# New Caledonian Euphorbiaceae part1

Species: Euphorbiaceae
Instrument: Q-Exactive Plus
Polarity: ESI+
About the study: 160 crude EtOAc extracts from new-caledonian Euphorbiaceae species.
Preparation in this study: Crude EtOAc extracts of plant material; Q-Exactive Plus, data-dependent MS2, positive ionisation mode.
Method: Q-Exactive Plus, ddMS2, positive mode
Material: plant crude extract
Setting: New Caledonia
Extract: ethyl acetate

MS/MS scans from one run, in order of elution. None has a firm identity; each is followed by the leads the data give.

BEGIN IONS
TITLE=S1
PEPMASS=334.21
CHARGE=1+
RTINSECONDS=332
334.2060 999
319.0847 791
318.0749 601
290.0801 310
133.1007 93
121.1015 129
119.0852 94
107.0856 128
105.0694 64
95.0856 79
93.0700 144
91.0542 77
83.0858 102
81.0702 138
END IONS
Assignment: By mass alone: 119.0852 C9H11+, 107.0856 C8H11+, 105.0694 C8H9+, 95.0856 C7H11+, 93.0700 C7H9+, 91.0542 C7H7+, 83.0858 C6H11+, 81.0702 C6H9+.

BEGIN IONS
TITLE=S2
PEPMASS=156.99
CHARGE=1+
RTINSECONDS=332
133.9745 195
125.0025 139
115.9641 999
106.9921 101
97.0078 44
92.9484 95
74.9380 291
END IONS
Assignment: Likely inorganic or metal-containing ion. This scan alone may not settle the call. Confidence 0.59.

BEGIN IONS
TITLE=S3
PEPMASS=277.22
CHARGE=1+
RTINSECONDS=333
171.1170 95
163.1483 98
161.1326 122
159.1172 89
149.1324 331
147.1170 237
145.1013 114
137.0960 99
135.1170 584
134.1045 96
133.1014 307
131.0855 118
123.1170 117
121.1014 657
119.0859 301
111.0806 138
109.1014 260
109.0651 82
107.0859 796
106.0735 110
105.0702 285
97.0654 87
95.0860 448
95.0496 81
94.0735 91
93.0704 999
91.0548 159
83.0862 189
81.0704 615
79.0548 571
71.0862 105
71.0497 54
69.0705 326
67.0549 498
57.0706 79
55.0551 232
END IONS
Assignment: By mass alone: 71.0862 C5H11+, 71.0497 C4H7O+, 69.0705 C5H9+, 67.0549 C5H7+, 57.0706 C4H9+.
